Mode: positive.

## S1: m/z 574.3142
- 0-8%: 95.084 [C7H11+] / 98.985 [H4O4P+] / 104.109 / 105.072 / 107.087 / 109.102 [C8H13+] / 110.105 / 117.067 / 119.086 [C9H11+] / 121.101 [C9H13+] / 131.086 [C10H11+] / 133.101 [C10H13+] / 135.116 / 147.117 / 149.131 / 159.114 / 161.133 / 173.020 [C3H10O6P+] / 175.151 / 185.077 / 189.164 / 203.178 / 402.302
- 8-33%: 184.073 [C5H15NO4P+] / 390.308
- 33-100%: 389.307 [C25H41O3+]
-> A weak lead: LPS 22:4, C28H48NO9P, [M+H]+. A better scan would help confirm this. Confidence 0.69. Eluted at 365 s.

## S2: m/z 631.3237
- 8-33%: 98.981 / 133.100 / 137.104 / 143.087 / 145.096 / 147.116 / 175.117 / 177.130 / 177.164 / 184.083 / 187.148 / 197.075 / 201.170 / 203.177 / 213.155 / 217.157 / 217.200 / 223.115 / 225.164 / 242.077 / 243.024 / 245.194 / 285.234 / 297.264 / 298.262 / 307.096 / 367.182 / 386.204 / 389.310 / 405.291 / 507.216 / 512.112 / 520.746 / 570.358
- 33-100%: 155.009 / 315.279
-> By mass alone: 145.096 C6H13N2O2+. Eluted at 366 s.

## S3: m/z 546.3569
- 0-8%: 98.977 / 104.104 / 104.122 / 107.084 / 120.084 / 125.002 / 136.023 / 136.932 / 152.081 / 166.066 / 171.122 / 209.195 / 215.038 / 223.204 / 259.105 / 310.983 / 339.297 / 341.290 / 350.037 / 351.238 / 372.124 / 405.298 / 413.983 / 454.244 / 464.356 / 486.219 / 528.347 / 537.331
- 8-33%: 185.079
- 33-100%: 184.073
-> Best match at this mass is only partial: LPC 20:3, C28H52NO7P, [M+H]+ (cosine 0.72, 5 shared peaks). Eluted at 366 s.

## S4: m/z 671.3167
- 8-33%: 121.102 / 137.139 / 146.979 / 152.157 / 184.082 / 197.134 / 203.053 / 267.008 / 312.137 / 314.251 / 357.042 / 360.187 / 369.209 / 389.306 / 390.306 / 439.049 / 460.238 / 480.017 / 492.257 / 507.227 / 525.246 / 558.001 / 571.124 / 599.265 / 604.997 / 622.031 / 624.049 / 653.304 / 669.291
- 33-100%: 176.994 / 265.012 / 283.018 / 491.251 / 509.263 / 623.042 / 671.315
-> Losses from the precursor: H2O to 653.304, C6H10O5 to 509.263, C6H12O6 to 491.251. By mass alone: 121.102 C9H13+. Eluted at 366 s.

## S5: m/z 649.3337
- 0-8%: 105.072 / 107.088 / 150.936 / 157.127 / 165.129 [C11H17O+] / 175.160 / 177.164 [C13H21+] / 198.980 [C7H4O5P+] / 205.122 [C13H17O2+] / 261.039 / 285.040 [C15H9O6+] / 298.256 / 317.066 [C16H13O7+] / 330.254 / 533.257 / 544.156 / 604.185
- 8-33%: 95.086 [C7H11+] / 98.988 / 104.105 / 121.101 [C9H13+] / 131.086 [C10H11+] / 145.100 / 163.116 / 173.020 [C3H10O6P+] / 173.132 [C13H17+] / 175.109 / 200.074 / 271.249 / 315.261 / 334.251 / 335.081 [C20H16O3P+] / 647.340
- 33-100%: 155.011 [C3H8O5P+] / 389.303 [C25H41O3+] / 390.310
-> A weak lead: LPI 22:4, C31H53O12P, [M+H]+. Confidence 0.58. Eluted at 367 s.

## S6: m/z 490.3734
- 0-8%: 105.111 / 105.128 / 109.103 / 158.085 / 160.123 / 163.077 / 204.063 / 235.142 / 251.232 / 313.283 / 417.209 / 446.245 / 463.228
- 8-33%: 178.109
- 33-100%: 104.107 [C5H14NO+] / 132.101 / 490.372 [precursor]
-> [M+H]+ of C26H51NO7; a weak lead is LDGCC 16:0, CCCCCCCCCCCCCCCC(=O)OCC(O)COC(OCC[N+](C)(C)C)C(=O)[O-] or something close to it. A better scan would help confirm this. Confidence 0.69. Eluted at 368 s.

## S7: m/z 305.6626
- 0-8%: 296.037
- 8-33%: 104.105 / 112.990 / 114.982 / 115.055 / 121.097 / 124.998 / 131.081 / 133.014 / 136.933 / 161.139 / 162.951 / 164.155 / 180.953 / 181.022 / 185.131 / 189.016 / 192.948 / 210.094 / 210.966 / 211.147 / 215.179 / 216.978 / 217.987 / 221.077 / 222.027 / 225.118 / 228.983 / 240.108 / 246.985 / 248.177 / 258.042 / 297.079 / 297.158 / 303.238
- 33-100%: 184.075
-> Not annotated. Eluted at 375 s.

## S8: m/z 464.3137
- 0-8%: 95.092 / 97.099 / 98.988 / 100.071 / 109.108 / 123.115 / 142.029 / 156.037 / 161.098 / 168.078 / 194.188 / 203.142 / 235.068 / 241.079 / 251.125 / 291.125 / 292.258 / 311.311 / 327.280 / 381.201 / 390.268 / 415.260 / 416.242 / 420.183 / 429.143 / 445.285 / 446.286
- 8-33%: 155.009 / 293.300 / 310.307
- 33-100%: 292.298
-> Composition C23H47NO6P+; not identified further. A better scan would help confirm this. Eluted at 377 s.

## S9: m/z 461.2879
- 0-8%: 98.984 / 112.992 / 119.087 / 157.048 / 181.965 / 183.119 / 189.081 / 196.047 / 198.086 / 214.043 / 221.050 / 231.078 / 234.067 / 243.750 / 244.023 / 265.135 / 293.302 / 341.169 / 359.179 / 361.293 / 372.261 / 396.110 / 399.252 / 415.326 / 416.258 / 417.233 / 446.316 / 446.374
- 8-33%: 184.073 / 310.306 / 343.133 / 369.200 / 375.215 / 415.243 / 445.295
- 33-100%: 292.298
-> Tentative composition C25H42NaO6+. A better scan would help confirm this. Eluted at 377 s.

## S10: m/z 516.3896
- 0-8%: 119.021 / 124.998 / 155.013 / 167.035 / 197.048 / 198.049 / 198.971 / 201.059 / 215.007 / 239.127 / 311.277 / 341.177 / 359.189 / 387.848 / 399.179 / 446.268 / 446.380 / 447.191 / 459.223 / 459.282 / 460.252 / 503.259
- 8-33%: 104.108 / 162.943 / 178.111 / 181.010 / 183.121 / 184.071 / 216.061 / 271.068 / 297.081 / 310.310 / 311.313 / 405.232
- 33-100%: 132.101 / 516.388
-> Tentative composition C28H54NO7+. A better scan would help confirm this. Eluted at 378 s.

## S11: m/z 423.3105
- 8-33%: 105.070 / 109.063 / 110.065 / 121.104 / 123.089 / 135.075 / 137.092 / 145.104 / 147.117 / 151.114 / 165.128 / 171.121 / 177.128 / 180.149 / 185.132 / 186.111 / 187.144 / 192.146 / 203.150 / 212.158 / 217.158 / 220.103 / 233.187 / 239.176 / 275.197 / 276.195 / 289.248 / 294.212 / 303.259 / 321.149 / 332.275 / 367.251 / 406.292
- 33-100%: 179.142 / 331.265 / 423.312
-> Tentative composition C25H43O5+. Eluted at 379 s.

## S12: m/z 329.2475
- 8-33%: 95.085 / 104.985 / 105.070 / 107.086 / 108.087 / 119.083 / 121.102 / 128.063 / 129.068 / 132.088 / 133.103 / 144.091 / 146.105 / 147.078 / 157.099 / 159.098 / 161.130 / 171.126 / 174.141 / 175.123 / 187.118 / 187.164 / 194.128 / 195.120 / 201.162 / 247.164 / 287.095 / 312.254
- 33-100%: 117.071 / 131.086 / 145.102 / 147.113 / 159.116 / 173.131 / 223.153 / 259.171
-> Composition C22H33O2+; not identified further. Some main peaks are unassigned, so the spectrum may be mixed. Eluted at 382 s.

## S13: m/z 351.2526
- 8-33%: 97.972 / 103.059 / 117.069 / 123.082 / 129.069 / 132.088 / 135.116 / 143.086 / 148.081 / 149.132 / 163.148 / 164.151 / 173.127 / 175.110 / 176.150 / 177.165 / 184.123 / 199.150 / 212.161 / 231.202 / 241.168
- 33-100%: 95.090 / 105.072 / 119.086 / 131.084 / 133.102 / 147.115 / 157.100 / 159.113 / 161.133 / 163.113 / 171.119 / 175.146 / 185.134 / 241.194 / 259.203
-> C21H35O4+; most likely C21H34O4 as [M+H]+. No structure assigned. Eluted at 384 s.

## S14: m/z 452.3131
- 0-8%: 155.010 [C3H8O5P+] / 282.304 / 299.319 / 378.276 [C19H41NO4P+ (loss of C3H6O2)] / 379.284 / 434.290 / 452.311 [precursor]
- 8-33%: 281.305 / 298.308 [C19H40NO+]
- 33-100%: 280.300 [C19H38N+]
-> A weak lead: LPE O-17:1, C22H46NO6P, [M+H]+. Confidence 0.62. Eluted at 386 s.

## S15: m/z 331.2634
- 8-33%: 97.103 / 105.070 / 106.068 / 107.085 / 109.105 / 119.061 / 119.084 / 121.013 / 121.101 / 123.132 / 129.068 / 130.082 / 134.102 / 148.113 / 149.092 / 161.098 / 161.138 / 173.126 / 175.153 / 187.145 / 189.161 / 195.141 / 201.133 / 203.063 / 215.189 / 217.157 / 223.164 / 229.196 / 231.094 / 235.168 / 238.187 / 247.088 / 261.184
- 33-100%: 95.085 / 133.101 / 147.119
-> Composition C22H35O2+; not identified further. Some main peaks are unassigned, so the spectrum may be mixed. Eluted at 391 s.

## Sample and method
Sample origin: Oculina patagonica
Mass spectrometer: maXis
Material: coral tissue
Method: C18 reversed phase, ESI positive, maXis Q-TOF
Setting: 20 °C
Treatment: coral with the two vibrios in separate membranes
Data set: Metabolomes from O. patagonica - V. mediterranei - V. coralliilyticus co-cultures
Keywords: Coral, vibrio, Coral bleaching
MassIVE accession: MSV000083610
